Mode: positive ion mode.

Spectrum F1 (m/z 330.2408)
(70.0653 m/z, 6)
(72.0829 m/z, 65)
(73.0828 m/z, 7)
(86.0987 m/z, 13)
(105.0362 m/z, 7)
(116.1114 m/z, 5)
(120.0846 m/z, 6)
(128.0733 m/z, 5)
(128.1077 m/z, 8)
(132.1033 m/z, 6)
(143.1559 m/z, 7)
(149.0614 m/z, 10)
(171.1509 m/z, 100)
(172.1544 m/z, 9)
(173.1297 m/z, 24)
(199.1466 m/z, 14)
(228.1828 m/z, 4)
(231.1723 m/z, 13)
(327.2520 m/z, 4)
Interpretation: Likely formula C16H31N3O4 ([M+H]+, ion C16H32N3O4+). tR 175 s.
Chance of each structure for C16H31N3O4 [M+H]+: Val-Val-Leu, CC(C)CC(NC(=O)C(NC(=O)C(N)C(C)C)C(C)C)C(=O)O (0.29) | Val-Val-Ile, CCC(C)C(NC(=O)C(NC(=O)C(N)C(C)C)C(C)C)C(=O)O (0.18) | other (0.53)
Annotated peaks: 70.0653 = C4H8N+ | 72.0829 = C4H10N+ | 86.0987 = C5H12N+ | 128.0733 = C6H10NO2+ | 128.1077 = C7H14NO+ | 132.1033 = C6H14NO2+ | 143.1559 = C8H19N2+ | 149.0614 = C9H9O2+ | 171.1509 = C9H19N2O+ | 173.1297 = C8H17N2O2+ | 199.1466 = C10H19N2O2+ | 231.1723 = C11H23N2O3+

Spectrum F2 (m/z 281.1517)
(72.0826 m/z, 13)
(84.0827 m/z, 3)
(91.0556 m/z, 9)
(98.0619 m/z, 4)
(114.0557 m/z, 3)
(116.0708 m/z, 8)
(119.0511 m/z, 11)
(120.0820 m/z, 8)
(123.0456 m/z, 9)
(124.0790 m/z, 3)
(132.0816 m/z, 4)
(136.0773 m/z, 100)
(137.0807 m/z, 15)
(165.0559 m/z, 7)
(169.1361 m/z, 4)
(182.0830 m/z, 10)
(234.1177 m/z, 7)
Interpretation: [M+H]+ of C14H20N2O4; a weak lead is Val-Tyr, CC(C)C(N)C(=O)NC(Cc1ccc(O)cc1)C(=O)O or something close to it. tR 38 s.
Chance of each structure for C14H20N2O4 [M+H]+: Val-Tyr, CC(C)C(N)C(=O)NC(Cc1ccc(O)cc1)C(=O)O (0.21) | Tyrosyl-Valine, CC(C)C(NC(=O)C(N)Cc1ccc(O)cc1)C(=O)O (0.05) | other (0.74)
Annotated peaks: 72.0826 = C4H10N+ | 91.0556 = C7H7+ | 98.0619 = C5H8NO+ | 116.0708 = C5H10NO2+ | 119.0511 = C8H7O+ | 120.0820 = C8H10N+ | 123.0456 = C7H7O2+ | 132.0816 = C9H10N+ | 136.0773 = C8H10NO+ | 165.0559 = C9H9O3+ | 182.0830 = C9H12NO3+

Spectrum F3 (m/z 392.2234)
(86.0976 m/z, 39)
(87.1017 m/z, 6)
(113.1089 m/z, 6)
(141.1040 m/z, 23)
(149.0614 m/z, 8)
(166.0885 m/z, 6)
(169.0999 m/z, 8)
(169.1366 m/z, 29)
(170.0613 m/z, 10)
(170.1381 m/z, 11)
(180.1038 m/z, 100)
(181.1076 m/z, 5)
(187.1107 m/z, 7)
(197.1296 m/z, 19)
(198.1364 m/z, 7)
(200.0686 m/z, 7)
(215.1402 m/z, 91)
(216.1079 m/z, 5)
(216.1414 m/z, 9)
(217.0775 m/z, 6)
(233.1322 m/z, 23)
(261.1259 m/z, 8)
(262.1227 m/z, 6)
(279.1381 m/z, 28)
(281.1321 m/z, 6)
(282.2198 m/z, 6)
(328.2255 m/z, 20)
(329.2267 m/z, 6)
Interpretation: Fragments with one fitting formula: 169.1366 C9H17N2O+, 113.1089 C6H13N2+, 86.0976 C5H12N+. Often a marker: 86.0976 (leucine or isoleucine immonium); isomers are possible. tR 187 s.

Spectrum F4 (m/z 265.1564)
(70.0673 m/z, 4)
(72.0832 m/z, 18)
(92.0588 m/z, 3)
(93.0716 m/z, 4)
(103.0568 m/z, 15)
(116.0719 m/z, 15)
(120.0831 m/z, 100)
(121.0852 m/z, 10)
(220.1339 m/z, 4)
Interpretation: Likely Phenylalanylvaline, CC(C)C(NC(=O)C(N)Cc1ccccc1)C(=O)O or a close isomer (C14H20N2O3, [M+H]+). tR 140 s.
Chance of each structure for C14H20N2O3 [M+H]+: Phenylalanylvaline, CC(C)C(NC(=O)C(N)Cc1ccccc1)C(=O)O (0.38) | other (0.62)
Annotated peaks: 93.0716 = C7H9+ | 103.0568 = C8H7+ | 116.0719 = C5H10NO2+ | 120.0831 = C8H10N+

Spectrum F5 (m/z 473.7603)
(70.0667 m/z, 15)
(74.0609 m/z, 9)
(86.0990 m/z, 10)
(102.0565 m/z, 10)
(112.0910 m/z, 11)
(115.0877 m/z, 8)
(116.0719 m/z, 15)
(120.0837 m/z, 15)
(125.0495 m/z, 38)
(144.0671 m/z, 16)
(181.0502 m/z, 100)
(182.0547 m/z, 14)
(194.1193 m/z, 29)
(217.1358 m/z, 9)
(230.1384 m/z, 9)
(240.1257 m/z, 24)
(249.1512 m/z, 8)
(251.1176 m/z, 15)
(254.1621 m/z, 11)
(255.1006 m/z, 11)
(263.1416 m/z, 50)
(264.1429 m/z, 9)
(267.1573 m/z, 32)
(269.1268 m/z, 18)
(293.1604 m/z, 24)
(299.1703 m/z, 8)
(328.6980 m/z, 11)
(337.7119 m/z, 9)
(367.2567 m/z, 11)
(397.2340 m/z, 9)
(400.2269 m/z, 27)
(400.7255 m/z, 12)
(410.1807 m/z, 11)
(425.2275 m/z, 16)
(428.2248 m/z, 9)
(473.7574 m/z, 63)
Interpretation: Fragments with one fitting formula: 116.0719 C5H10NO2+, 115.0877 C5H11N2O+, 102.0565 C4H8NO2+, 74.0609 C3H8NO+, 70.0667 C4H8N+. Often a marker: 70.0667 (proline immonium); isomers are possible. tR 187 s.

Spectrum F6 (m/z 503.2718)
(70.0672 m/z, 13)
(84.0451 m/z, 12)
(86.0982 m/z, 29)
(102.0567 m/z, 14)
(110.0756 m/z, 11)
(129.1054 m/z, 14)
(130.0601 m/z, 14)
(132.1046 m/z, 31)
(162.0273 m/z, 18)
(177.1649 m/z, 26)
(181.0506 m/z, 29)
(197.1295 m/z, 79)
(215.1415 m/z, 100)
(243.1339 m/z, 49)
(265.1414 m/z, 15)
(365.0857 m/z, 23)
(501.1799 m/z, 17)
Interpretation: Likely formula C22H38N4O9 ([M+H]+, ion C22H39N4O9+). This scan alone may not settle the call. tR 198 s.
Chance of each structure for C22H38N4O9 [M+H]+: CC(C)CC(N)C(=O)NC(CCC(=O)O)C(=O)NC(CCC(=O)O)C(=O)NC(CC(C)C)C(=O)O (0.13) | other (0.87)
Annotated peaks: 70.0672 = C4H8N+ | 84.0451 = C4H6NO+ | 86.0982 = C5H12N+ | 102.0567 = C4H8NO2+ | 130.0601 = C4H8N3O2+ | 132.1046 = C6H14NO2+ | 177.1649 = C13H21+ | 197.1295 = C10H17N2O2+ | 215.1415 = C10H19N2O3+ | 265.1414 = C10H21N2O6+

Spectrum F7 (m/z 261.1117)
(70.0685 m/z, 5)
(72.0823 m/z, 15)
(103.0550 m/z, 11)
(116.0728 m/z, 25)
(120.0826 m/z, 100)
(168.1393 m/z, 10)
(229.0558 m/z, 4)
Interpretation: Fragments with one fitting formula: 116.0728 C5H10NO2+, 72.0823 C4H10N+. tR 139 s.

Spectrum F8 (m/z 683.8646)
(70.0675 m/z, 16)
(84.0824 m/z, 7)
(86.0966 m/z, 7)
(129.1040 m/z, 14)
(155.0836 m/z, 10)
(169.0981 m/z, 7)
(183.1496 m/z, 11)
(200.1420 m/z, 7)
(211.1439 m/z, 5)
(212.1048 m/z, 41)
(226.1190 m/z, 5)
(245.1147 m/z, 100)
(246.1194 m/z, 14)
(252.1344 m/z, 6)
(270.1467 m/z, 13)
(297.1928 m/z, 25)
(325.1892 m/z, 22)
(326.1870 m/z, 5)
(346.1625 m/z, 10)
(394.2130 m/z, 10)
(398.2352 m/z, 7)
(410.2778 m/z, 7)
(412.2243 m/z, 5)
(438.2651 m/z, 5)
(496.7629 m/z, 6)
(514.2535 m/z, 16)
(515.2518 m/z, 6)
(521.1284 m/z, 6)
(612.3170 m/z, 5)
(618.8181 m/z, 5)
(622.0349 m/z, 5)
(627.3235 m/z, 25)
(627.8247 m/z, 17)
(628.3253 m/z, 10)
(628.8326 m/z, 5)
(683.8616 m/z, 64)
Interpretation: Fragments with one fitting formula: 86.0966 C5H12N+, 84.0824 C5H10N+, 70.0675 C4H8N+. Often a marker: 70.0675 (proline immonium); isomers are possible. tR 176 s.

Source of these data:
Organism or sample type: Homo sapiens
MS platform: maXis
Method: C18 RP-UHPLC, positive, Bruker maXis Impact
Clinical group: pregnant
Material: vaginal swab
Treatment: before probiotic supplement
Project: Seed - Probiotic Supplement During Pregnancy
